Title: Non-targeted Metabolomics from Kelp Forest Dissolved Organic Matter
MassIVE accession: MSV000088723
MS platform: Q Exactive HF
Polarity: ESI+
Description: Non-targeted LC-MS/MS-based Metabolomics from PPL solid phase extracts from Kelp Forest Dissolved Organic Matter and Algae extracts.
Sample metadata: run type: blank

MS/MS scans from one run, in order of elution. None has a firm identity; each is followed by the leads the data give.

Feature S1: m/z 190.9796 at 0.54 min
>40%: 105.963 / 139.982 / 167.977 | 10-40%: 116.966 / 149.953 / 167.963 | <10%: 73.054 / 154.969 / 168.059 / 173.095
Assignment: Likely inorganic or metal-containing ion.

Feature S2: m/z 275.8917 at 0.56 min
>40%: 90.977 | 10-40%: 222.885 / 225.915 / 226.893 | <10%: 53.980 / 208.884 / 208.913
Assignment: Likely inorganic or metal-containing ion.

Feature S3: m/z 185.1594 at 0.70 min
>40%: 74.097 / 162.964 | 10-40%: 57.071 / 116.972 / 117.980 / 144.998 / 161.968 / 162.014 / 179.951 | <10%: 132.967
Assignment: No confident match or formula.

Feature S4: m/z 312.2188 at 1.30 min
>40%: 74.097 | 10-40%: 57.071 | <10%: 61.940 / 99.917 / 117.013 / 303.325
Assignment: Small ions: 74.097 C4H12N+.

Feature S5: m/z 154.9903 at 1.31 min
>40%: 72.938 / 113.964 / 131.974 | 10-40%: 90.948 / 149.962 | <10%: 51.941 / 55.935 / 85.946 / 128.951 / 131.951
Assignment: Likely inorganic or metal-containing ion.

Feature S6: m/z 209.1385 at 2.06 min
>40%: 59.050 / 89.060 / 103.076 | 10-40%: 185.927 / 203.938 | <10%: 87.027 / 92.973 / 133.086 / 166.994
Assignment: [M+H]+ of C9H20O5, probably COCCOCCOCCOCCO. Class: Organooxygen compounds.
Chance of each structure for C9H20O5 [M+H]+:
COCCOCCOCCOCCO: 80%
not listed: 20%
Peak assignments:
133.086: C6H13O3+ (C3H8O2 lost)
103.076: C5H11O2+ from *CCOCCOC
89.060: C4H9O2+
59.050: C3H7O+

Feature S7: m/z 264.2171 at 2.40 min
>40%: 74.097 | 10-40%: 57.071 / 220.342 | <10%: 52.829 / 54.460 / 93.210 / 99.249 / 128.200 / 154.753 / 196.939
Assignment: Composition C13H30NO4+; not identified further.
Peak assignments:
74.097: C4H12N+
57.071: C4H9+

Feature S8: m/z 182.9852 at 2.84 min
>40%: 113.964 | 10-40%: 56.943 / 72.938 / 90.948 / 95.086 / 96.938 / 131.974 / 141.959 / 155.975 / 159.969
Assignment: Likely inorganic or metal-containing ion.

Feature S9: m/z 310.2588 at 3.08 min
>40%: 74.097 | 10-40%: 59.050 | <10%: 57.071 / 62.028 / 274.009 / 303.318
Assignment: Small ions: 74.097 C4H12N+, 57.071 C4H9+.

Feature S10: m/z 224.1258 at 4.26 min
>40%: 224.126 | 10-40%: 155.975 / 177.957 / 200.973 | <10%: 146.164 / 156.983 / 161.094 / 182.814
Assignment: Composition C10H19NNaO3+; not identified further. Another ion of the same compound would help confirm this.

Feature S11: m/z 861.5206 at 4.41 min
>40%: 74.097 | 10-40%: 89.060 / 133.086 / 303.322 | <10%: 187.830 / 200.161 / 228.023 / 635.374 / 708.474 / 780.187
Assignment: Small ions: 133.086 C6H13O3+, 89.060 C4H9O2+, 74.097 C4H12N+.

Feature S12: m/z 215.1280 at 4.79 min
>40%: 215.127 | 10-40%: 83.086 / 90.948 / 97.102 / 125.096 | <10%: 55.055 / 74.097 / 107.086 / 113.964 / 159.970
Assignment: Best ion formula, uncertain: C11H19O4+.
Peak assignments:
215.127: precursor
125.096: C8H13O+ (C3H6O3 lost)
107.086: C8H11+
97.102: C7H13+
83.086: C6H11+
55.055: C4H7+

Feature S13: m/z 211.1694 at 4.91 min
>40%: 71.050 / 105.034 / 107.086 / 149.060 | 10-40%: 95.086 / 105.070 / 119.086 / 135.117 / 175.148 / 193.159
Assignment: Likely formula C13H22O2 ([M+H]+, ion C13H23O2+).
Peak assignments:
193.159: C13H21O+ (H2O lost)
175.148: C13H19+ (2 H2O lost)
135.117: C10H15+ (C3H8O2 lost)
107.086: C8H11+
105.070: C8H9+
95.086: C7H11+
71.050: C4H7O+

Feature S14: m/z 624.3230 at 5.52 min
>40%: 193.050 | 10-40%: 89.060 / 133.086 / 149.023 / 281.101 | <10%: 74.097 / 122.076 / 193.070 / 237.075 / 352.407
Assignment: Tentatively O=C(OCCOCCOCCOCCOCCO)c1ccc(C(=O)OCCOCCOCCOCCOCCO)cc1 or a related isomer (C28H46O14, [M+NH4]+). Class: Benzene and substituted derivatives.
Chance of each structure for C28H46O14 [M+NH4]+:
O=C(OCCOCCOCCOCCOCCO)c1ccc(C(=O)OCCOCCOCCOCCOCCO)cc1: 33%
O=C(OCCOCCOCCOCCOCCO)c1ccccc1C(=O)OCCOCCOCCOCCOCCO (in silico): 4%
not listed: 63%
Peak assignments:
193.050: C10H9O4+
149.023: C8H5O3+
133.086: C6H13O3+
89.060: C4H9O2+

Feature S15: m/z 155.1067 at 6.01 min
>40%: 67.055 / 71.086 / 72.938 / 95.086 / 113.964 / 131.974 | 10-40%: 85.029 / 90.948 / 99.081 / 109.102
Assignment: Composition C9H15O2+; not identified further.
Peak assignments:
109.102: C8H13+ (CH2O2 lost)
99.081: C6H11O+ (C3H4O lost)
95.086: C7H11+ (C2H4O2 lost)
85.029: C4H5O2+ (C5H10 lost)
71.086: C5H11+ (C4H4O2 lost)
67.055: C5H7+ (C4H8O2 lost)

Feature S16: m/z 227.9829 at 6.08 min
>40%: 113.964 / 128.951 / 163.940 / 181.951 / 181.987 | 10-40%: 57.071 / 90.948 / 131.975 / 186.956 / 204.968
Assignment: Likely inorganic or metal-containing ion.

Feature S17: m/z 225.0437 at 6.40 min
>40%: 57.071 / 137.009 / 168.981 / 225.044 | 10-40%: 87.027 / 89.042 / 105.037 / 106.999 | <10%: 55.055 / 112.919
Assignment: Best ion formula, uncertain: C8H17OS3+.
Chance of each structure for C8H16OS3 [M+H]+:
CC1(C)CS(=O)CC(C)(C)SS1 (in silico): 8%
Foetisulfide A, CCC(C)SSCC=C[S+](C)[O-]: 5%
CC1(C)CS(=O)C(C)(C)CSS1 (in silico): 4%
CC1(C)CSSCC(C)(C)S1=O (in silico): 3%
not listed: 80%
Peak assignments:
225.044: precursor
168.981: C4H9OS3+ (C4H8 lost)
137.009: C4H9OS2+ (C4H8S lost)
106.999: C3H7S2+
105.037: C4H9OS+
89.042: C4H9S+
87.027: C4H7S+
57.071: C4H9+
55.055: C4H7+

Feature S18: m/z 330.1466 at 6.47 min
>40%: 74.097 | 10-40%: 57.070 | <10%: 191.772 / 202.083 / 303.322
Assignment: Small ions: 74.097 C4H12N+, 57.070 C4H9+.

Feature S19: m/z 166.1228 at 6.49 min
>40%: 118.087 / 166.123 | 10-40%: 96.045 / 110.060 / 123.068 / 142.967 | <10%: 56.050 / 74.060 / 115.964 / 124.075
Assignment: Composition C10H16NO+; not identified further.

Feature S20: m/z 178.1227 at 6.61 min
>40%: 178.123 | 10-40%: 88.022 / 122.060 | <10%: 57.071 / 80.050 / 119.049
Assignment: Tentatively n-tert-butyl-alpha-phenylnitrone, CC(C)(C)[N+]([O-])=Cc1ccccc1 (C11H15NO, [M+H]+).
Chance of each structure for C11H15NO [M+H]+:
n-tert-butyl-alpha-phenylnitrone, CC(C)(C)[N+]([O-])=Cc1ccccc1: 51%
not listed: 49%
Peak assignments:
178.123: precursor
122.060: C7H8NO+ (C4H8 lost)
119.049: C8H7O+ (C3H9N lost)
80.050: C5H6N+ (C6H10O lost)
57.071: C4H9+

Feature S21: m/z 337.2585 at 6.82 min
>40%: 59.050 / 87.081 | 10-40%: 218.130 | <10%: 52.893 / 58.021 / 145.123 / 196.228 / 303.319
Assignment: Best ion formula, uncertain: C17H37O6+.
Chance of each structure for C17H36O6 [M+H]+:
CCOC(C)COC(C)COC(C)COC(C)COC(C)CO: 42%
CCOCC(C)OCC(C)OCC(C)OCC(C)OCC(C)O: 11%
CC(O)COC(C)COC(C)(C)OC(C)C(C)(C)OCC(C)O: 6%
not listed: 41%
Peak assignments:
145.123: C8H17O2+
87.081: C5H11O+
59.050: C3H7O+

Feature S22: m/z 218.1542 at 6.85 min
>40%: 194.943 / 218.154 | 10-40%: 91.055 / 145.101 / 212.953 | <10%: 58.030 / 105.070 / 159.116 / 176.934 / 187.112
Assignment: Likely formula C14H19NO ([M+H]+, ion C14H20NO+).

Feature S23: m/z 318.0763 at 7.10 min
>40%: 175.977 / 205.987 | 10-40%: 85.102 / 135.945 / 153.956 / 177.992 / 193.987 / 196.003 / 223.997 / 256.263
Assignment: Small ions: 85.102 C6H13+.

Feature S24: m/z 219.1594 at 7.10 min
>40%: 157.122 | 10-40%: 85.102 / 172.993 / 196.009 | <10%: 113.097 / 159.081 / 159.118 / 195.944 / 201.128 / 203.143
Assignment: Likely formula C11H22O4 ([M+H]+, ion C11H23O4+).
Chance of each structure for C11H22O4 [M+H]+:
2-(2-hydroxyethoxy)ethyl heptanoate, CCCCCCC(=O)OCCOCCO: 43%
not listed: 57%
Peak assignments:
157.122: C9H17O2+ (C2H6O2 lost)
113.097: C7H13O+
85.102: C6H13+

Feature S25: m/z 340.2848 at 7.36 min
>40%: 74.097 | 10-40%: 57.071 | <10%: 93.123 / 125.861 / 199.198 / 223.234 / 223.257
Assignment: Likely formula C20H37NO3 ([M+H]+, ion C20H38NO3+).
Chance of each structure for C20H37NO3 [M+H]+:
16-(butylamino)-16-oxohexadec-11-enoic acid, CCCCNC(=O)CCCC=CCCCCCCCCCC(=O)O: 46%
not listed: 54%
Peak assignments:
74.097: C4H12N+
57.071: C4H9+

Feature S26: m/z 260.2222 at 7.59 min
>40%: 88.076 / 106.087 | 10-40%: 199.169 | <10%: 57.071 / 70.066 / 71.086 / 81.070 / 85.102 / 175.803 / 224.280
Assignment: [M+H]+ of C14H29NO3, probably N,N-bis(2-hydroxyethyl)decanamide, CCCCCCCCCC(=O)N(CCO)CCO. Class: Fatty Acyls.
Chance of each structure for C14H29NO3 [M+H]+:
N,N-bis(2-hydroxyethyl)decanamide, CCCCCCCCCC(=O)N(CCO)CCO: 76%
not listed: 24%
Peak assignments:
199.169: C12H23O2+ (C2H7NO lost)
106.087: C4H12NO2+ from *N(CCO)CCO
88.076: C4H10NO+
71.086: C5H11+ from *CCCCC
70.066: C4H8N+

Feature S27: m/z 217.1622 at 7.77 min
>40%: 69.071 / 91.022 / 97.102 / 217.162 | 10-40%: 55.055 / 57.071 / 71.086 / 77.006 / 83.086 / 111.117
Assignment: Likely formula C12H24OS ([M+H]+, ion C12H25OS+). This scan alone may not settle the call.
Peak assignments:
217.162: precursor
111.117: C8H15+
97.102: C7H13+
91.022: C3H7OS+
83.086: C6H11+
77.006: C2H5OS+
71.086: C5H11+
69.071: C5H9+
57.071: C4H9+
55.055: C4H7+

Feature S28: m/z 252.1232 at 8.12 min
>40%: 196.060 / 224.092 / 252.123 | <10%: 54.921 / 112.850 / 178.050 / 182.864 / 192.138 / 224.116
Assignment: [M+H]+ of C13H17NO4, probably CCOC(=O)c1cc(C(=O)OCC)c(C)nc1C. Class: Pyridines and derivatives.
Chance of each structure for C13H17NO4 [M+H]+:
CCOC(=O)c1cc(C(=O)OCC)c(C)nc1C: 73%
diethyl 2-ethylpyridine-3,5-dicarboxylate, CCOC(=O)c1cnc(CC)c(C(=O)OCC)c1: 8%
not listed: 19%
Peak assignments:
252.123: precursor
224.092: C11H14NO4+ (C2H4 lost)
196.060: C9H10NO4+ (C4H8 lost)
178.050: C9H8NO3+ (C4H10O lost)

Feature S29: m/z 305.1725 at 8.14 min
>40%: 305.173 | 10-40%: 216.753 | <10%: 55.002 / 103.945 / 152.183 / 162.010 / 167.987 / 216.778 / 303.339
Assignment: Best ion formula, uncertain: C16H26NaO4+. Another ion of the same compound would help confirm this.

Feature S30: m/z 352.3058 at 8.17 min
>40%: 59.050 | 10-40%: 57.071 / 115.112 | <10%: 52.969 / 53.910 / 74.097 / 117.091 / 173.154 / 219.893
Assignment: Likely formula C18H38O5 ([M+NH4]+, ion C18H42NO5+). Class: Organooxygen compounds.
Peak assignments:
173.154: C10H21O2+
117.091: C6H13O2+
115.112: C7H15O+
59.050: C3H7O+
57.071: C4H9+
